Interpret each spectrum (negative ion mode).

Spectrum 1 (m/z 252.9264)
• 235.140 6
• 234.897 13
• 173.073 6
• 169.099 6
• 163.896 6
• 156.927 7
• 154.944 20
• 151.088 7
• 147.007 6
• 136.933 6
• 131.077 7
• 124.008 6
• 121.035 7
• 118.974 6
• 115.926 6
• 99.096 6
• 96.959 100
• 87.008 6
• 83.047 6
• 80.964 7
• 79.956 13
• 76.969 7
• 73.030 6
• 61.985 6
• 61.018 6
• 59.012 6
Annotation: Formula: undetermined. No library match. RT = 410 s

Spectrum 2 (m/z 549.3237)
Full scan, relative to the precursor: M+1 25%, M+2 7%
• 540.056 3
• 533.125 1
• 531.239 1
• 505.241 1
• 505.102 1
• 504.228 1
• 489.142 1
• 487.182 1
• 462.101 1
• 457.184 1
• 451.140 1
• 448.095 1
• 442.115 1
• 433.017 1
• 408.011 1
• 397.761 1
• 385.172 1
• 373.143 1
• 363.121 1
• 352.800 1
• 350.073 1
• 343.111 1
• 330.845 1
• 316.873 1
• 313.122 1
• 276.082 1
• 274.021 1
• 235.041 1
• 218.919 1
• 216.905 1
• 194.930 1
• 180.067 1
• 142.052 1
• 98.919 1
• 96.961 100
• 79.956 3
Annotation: Tentative formulas, best first: C31H49O6S- (36% of fragment height). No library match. RT = 410 s

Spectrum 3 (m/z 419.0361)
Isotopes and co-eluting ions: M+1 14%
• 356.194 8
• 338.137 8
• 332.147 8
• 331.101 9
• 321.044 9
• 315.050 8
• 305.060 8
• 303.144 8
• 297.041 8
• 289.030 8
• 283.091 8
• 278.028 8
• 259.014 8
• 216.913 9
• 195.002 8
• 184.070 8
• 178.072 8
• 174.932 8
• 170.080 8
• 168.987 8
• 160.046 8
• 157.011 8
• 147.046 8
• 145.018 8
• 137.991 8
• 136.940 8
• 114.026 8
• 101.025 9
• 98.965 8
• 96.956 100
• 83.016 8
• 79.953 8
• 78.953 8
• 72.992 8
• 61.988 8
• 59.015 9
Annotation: Fragments with one fitting formula: 83.016 C4H3O2-, 59.015 C2H3O2-. Formula: undetermined. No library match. RT = 411 s

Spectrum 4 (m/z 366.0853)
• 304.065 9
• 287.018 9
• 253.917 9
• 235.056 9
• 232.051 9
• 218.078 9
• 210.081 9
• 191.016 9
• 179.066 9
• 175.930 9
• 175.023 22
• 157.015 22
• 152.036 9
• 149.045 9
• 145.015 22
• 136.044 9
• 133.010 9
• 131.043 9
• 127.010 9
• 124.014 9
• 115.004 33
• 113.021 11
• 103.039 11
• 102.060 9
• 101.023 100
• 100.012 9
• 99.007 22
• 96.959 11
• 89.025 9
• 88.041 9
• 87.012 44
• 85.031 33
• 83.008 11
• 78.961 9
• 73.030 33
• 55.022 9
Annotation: Fragments with one fitting formula: 115.004 C4H3O4-, 89.025 C3H5O3-, 88.041 C3H6NO2-, 85.031 C4H5O2-, 73.030 C3H5O2-. Formula: undetermined. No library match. RT = 410 s

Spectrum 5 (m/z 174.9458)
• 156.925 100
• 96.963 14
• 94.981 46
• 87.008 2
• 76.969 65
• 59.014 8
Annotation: Reads as inorganic or metal-containing ion. Estimated probability 0.80. RT = 410 s

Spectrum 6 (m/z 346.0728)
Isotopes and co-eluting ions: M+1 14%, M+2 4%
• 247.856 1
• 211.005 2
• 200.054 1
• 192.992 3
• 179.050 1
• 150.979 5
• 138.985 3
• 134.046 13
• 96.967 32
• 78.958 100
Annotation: Reads as inorganic or metal-containing ion. Estimated probability 0.80. RT = 411 s

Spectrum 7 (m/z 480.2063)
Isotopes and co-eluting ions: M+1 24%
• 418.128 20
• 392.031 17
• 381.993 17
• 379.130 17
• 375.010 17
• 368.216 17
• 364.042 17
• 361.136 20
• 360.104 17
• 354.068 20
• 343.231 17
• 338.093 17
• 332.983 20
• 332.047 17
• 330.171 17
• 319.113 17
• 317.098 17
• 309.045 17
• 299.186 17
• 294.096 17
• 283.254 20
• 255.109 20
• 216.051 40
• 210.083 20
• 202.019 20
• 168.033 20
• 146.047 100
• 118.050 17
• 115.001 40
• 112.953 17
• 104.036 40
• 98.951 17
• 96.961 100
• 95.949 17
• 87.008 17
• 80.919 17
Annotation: Fragments with one fitting formula: 104.036 C3H6NO3-, 87.008 C3H3O3-. Formula: undetermined. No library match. RT = 409 s

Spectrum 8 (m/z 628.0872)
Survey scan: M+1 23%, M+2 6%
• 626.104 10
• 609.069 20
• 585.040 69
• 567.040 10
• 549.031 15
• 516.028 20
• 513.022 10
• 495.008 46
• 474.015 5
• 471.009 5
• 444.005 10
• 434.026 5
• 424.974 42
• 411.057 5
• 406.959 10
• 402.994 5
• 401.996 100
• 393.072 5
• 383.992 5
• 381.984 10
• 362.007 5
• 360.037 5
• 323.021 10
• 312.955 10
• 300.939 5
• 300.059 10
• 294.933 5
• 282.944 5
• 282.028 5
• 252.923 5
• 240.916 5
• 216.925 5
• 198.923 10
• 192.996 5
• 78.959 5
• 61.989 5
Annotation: Tentative formulas, best first: C28H23NO14P- (90% of fragment height). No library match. RT = 415 s

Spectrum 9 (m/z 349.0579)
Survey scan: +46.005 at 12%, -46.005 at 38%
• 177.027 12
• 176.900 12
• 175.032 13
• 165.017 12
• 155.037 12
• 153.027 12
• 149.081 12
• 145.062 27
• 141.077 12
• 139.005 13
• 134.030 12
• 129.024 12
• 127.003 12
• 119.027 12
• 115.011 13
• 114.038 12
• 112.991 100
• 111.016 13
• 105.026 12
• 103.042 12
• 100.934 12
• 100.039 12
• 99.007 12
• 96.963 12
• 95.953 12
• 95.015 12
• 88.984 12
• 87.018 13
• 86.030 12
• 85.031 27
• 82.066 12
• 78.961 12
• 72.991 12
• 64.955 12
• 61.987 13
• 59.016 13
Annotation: Fragments with one fitting formula: 95.015 C5H3O2-, 85.031 C4H5O2-. Formula: undetermined. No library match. RT = 414 s

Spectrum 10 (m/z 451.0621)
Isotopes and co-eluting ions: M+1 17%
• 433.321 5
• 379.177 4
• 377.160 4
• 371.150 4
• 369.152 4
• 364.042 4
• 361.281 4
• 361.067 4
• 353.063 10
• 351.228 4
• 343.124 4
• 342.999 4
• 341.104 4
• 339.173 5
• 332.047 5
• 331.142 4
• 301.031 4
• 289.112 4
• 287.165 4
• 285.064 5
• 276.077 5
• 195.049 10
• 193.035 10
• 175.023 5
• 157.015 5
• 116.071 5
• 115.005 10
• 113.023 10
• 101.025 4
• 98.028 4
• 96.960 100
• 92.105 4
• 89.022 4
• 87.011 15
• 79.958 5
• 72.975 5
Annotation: Fragments with one fitting formula: 116.071 C5H10NO2-, 115.005 C4H3O4-, 87.011 C3H3O3-. Formula: undetermined. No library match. RT = 414 s

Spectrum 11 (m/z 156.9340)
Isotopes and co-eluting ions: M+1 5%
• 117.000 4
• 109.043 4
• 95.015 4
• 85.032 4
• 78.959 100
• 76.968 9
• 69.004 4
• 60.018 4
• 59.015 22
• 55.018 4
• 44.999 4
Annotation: Reads as inorganic or metal-containing ion. Estimated probability 0.80. RT = 410 s

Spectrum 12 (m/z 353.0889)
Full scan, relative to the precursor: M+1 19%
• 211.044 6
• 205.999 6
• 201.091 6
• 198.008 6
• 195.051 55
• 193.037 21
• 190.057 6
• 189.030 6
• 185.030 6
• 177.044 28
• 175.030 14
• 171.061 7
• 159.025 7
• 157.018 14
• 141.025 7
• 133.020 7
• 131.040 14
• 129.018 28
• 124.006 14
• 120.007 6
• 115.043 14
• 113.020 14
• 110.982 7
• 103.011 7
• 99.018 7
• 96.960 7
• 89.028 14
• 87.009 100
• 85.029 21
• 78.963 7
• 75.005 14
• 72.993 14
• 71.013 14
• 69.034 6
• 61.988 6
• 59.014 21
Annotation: Fragments with one fitting formula: 87.009 C3H3O3-, 72.993 C2HO3-, 71.013 C3H3O2-, 59.014 C2H3O2-. Formula: undetermined. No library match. RT = 415 s

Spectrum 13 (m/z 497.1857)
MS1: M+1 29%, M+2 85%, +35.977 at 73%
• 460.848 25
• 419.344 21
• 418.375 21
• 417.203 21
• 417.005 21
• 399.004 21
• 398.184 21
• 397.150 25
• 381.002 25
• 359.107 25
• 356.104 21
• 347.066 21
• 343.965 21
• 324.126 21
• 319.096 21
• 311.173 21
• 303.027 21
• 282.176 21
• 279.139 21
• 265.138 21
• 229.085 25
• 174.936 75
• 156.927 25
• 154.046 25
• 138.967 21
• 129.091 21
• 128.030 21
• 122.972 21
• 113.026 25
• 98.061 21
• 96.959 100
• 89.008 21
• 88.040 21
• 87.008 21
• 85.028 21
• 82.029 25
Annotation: Fragments with one fitting formula: 113.026 C5H5O3-, 88.040 C3H6NO2-, 87.008 C3H3O3-. Formula: undetermined. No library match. RT = 409 s

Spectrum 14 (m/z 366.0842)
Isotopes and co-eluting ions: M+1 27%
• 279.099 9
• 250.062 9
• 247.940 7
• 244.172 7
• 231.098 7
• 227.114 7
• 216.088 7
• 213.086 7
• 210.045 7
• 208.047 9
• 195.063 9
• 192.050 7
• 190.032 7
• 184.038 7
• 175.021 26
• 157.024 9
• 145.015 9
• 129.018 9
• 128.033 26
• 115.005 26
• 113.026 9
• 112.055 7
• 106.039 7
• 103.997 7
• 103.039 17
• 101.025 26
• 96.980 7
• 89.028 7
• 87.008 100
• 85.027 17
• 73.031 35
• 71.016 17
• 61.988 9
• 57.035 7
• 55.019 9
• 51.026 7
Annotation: Fragments with one fitting formula: 115.005 C4H3O4-, 113.026 C5H5O3-, 87.008 C3H3O3-, 73.031 C3H5O2-, 71.016 C3H3O2-, 57.035 C3H5O-, 55.019 C3H3O-. Formula: undetermined. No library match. RT = 408 s

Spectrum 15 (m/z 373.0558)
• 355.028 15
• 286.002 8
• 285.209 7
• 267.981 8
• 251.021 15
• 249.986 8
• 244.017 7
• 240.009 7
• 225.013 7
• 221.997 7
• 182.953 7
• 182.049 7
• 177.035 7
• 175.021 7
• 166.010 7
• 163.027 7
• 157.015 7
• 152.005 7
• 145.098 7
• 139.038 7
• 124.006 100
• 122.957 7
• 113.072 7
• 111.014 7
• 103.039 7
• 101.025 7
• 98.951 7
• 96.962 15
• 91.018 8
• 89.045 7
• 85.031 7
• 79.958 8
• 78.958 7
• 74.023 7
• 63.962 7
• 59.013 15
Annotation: Fragments with one fitting formula: 145.098 C6H13N2O2-, 85.031 C4H5O2-, 59.013 C2H3O2-. Formula: undetermined. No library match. RT = 410 s

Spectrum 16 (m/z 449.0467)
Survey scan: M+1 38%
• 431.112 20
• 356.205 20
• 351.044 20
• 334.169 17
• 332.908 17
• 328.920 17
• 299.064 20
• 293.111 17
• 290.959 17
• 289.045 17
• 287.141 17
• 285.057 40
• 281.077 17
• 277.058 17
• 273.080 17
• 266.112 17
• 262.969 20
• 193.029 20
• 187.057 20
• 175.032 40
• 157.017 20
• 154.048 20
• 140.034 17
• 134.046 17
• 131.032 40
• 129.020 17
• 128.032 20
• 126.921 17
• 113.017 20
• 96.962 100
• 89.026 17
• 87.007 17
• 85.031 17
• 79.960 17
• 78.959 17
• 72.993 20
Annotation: Fragments with one fitting formula: 85.031 C4H5O2-, 72.993 C2HO3-. Formula: undetermined. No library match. RT = 414 s

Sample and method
Species: Haliotis discus hannai
Instrument: ABI Sciex 5600 TripleTOF
Preparation in this study: Hepatopancreas of three pooled abalones ground in liquid nitrogen, extracted with methanol:acetonitrile:water 2:2:1, dried and reconstituted; HILIC UHPLC (BEH Amide) on TripleTOF 6600, positive and negative mode.
Treatment: 31 °C acute heat for 3 hours
Acclimation: 30 °C for 62 days
Material: hepatopancreas
Method: negative ion mode, HILIC
Sample metadata: heat exposure: group H exposure to 31°C for 3hours
Title: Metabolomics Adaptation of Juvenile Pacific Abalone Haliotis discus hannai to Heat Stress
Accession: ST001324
